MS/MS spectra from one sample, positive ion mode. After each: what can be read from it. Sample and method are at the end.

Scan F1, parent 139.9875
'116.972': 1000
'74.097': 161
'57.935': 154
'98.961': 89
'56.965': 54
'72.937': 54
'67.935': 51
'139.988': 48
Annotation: Likely inorganic or metal-containing ion. RT = 359 s

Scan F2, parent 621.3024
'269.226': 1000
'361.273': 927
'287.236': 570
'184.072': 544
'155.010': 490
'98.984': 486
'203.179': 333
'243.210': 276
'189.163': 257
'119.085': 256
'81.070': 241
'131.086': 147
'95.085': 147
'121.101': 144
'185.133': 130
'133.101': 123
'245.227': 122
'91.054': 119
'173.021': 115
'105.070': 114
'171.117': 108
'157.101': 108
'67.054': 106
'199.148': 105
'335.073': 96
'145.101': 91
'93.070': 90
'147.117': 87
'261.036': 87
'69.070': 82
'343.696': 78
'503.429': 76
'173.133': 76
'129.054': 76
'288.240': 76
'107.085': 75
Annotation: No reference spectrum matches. Ranked ion formulas (unconfirmed): C29H50O12P+ 0.61; C34H46NaO9+ 0.16. If right, neutral C29H49O12P, [M+H]+. If C29H50O12P+: main product ions: 361.273 C23H37O3+, 335.073 C9H20O11P+, 287.236 C20H31O+, 269.226 C20H29+, 261.036 C6H14O9P+, 243.210 C18H27+, 203.179 C15H23+, 199.148 C15H19+, 189.163 C14H21+, 185.133 C14H17+, 173.133 C13H17+, 173.021 C3H10O6P+, 171.117 C13H15+, 157.101 C12H13+, 155.010 C3H8O5P+, 147.117 C11H15+, 145.101 C11H13+, 133.101 C10H13+, 131.086 C10H11+, 129.054 C6H9O3+, 121.101 C9H13+, 119.085 C9H11+, 107.085 C8H11+, 105.070 C8H9+, 98.984 H4O4P+, 95.085 C7H11+, 93.070 C7H9+, 91.054 C7H7+, 81.070 C6H9+, 69.070 C5H9+, 67.054 C5H7+. RT = 359 s

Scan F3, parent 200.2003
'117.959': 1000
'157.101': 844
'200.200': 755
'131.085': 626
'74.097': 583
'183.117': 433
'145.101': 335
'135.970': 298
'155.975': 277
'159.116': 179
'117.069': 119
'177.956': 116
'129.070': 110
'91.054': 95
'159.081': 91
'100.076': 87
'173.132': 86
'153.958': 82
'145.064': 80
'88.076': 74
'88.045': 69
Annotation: Ion formula C12H26NO+; adduct and structure open. This scan alone may not settle the call. Much of the strong signal is not assigned to this ion. RT = 360 s

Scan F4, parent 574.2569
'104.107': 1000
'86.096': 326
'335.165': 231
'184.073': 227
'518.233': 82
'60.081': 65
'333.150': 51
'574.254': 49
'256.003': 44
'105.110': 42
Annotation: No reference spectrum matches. No formula scored well. By mass alone: 104.107 C5H14NO+, 86.096 C5H12N+, 60.081 C3H10N+. RT = 361 s

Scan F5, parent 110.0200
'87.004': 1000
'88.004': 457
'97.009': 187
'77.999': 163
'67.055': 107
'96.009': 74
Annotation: Probably not a sample metabolite as such: magnesium adduct ion, MgC2H4N3O+. This scan alone may not settle the call. RT = 362 s

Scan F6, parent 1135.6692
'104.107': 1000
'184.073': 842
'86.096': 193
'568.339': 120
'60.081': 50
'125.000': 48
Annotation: Best ion formula, uncertain: C60H101N2O14P2+. This scan alone may not settle the call. RT = 362 s.
Peaks:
- 184.073: C5H15NO4P+
- 125.000: C2H6O4P+
- 104.107: C5H14NO+
- 86.096: C5H12N+
- 60.081: C3H10N+

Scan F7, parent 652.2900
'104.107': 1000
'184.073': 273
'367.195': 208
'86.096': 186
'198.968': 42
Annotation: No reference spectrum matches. No formula scored well. By mass alone: 104.107 C5H14NO+, 86.096 C5H12N+. RT = 362 s

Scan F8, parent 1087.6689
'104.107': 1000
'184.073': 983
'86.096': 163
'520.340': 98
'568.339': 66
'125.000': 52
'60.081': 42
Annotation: Best ion formula, uncertain: C56H101N2O14P2+. RT = 362 s.
Peaks:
- 184.073: C5H15NO4P+
- 125.000: C2H6O4P+
- 104.107: C5H14NO+
- 86.096: C5H12N+
- 60.081: C3H10N+

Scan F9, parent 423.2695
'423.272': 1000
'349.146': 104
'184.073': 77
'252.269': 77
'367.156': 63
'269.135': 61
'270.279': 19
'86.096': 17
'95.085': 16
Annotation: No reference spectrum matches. No formula scored well. By mass alone: 95.085 C7H11+, 86.096 C5H12N+. RT = 363 s

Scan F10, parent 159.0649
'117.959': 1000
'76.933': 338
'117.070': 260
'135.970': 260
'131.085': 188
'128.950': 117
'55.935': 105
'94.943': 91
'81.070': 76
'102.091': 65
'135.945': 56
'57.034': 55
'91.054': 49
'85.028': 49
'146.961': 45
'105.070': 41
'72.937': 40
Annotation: Best ion formula, uncertain: C7H11O4+. This scan alone may not settle the call. Much of the strong signal is not assigned to this ion. RT = 364 s

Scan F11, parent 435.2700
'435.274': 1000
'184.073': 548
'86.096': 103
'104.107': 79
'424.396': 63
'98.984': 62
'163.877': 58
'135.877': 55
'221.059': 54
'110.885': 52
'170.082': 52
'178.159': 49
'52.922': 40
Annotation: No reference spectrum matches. No formula scored well. By mass alone: 170.082 C8H12NO3+, 104.107 C5H14NO+, 86.096 C5H12N+. RT = 364 s

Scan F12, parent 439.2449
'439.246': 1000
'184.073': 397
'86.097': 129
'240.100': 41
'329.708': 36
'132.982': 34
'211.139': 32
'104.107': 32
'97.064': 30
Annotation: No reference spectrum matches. No formula scored well. By mass alone: 104.107 C5H14NO+, 86.097 C5H12N+. RT = 365 s

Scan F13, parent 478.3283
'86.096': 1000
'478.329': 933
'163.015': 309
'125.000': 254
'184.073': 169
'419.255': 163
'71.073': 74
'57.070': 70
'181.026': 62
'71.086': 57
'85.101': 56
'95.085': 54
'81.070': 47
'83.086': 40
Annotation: Likely the lipid LPC 16:0 (C24H50NO7P, [M+H-H2O]+). RT = 366 s.
Peaks:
- 478.329: C24H49NO6P+ (precursor)
- 419.255: C21H40O6P+ (loss of C3H9N)
- 184.073: C5H15NO4P+
- 181.026: C5H10O5P+
- 163.015: C5H8O4P+
- 125.000: C2H6O4P+
- 95.085: C7H11+
- 86.096: C5H12N+
- 85.101: C6H13+
- 83.086: C6H11+
- 81.070: C6H9+
- 71.086: C5H11+
- 57.070: C4H9+

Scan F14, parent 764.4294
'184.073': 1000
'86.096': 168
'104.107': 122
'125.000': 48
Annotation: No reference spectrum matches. No formula scored well. By mass alone: 104.107 C5H14NO+, 86.096 C5H12N+. RT = 367 s

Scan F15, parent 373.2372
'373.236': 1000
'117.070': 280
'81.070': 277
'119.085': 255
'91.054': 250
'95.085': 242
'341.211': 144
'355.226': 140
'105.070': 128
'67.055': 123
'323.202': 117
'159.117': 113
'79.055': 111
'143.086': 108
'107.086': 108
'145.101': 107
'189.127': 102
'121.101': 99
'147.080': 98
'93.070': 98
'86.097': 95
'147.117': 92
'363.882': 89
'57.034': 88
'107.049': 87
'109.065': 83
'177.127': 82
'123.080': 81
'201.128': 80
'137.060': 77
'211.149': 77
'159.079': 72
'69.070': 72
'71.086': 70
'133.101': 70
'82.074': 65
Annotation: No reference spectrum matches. No formula scored well. Losses from the precursor: H2O to 355.226, CH4O to 341.211. By mass alone: 159.117 C12H15+, 147.117 C11H15+, 145.101 C11H13+, 143.086 C11H11+, 133.101 C10H13+, 123.080 C8H11O+, 121.101 C9H13+, 119.085 C9H11+, 117.070 C9H9+, 109.065 C7H9O+, 107.086 C8H11+, 107.049 C7H7O+, 105.070 C8H9+, 95.085 C7H11+, 93.070 C7H9+, 91.054 C7H7+, 86.097 C5H12N+, 81.070 C6H9+, 79.055 C6H7+, 71.086 C5H11+, 69.070 C5H9+, 67.055 C5H7+, 57.034 C3H5O+. RT = 367 s

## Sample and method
Species: Mus musculus
Acquired on: Q Exactive
Preparation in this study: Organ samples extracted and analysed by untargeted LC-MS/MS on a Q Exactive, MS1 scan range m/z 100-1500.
Material: heart
Sex: female
Dataset: ABX 3D Mouse Plates 22-28
Tags: 3DMouse
